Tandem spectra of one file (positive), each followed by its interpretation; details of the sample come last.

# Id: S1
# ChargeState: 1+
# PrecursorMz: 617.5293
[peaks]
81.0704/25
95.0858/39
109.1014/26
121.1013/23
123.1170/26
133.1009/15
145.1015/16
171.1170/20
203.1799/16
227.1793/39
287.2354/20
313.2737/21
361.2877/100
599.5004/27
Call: Low-mass fragments fit 171.1170 C13H15+, 145.1015 C11H13+, 133.1009 C10H13+, 123.1170 C9H15+, 121.1013 C9H13+, 109.1014 C8H13+, 95.0858 C7H11+, 81.0704 C6H9+. Retention 1090 s. CE 25.

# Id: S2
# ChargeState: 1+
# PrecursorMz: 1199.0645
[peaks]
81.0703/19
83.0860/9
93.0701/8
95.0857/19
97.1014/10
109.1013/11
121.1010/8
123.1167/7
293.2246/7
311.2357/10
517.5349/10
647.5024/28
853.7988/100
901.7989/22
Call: Low-mass fragments fit 123.1167 C9H15+, 121.1010 C9H13+, 109.1013 C8H13+, 97.1014 C7H13+, 95.0857 C7H11+, 93.0701 C7H9+, 83.0860 C6H11+, 81.0703 C6H9+. Retention 1092 s. CE 25.

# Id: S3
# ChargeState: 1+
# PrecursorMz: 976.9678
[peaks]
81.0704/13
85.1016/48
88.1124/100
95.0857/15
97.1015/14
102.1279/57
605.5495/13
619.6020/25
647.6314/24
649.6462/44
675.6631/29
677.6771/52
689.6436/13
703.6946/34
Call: Low-mass fragments fit 102.1279 C6H16N+, 97.1015 C7H13+, 95.0857 C7H11+, 88.1124 C5H14N+, 85.1016 C6H13+, 81.0704 C6H9+. Retention 1096 s. CE 25.

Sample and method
Acquired on: Thermo Q Exactive Plus Orbitrap
Run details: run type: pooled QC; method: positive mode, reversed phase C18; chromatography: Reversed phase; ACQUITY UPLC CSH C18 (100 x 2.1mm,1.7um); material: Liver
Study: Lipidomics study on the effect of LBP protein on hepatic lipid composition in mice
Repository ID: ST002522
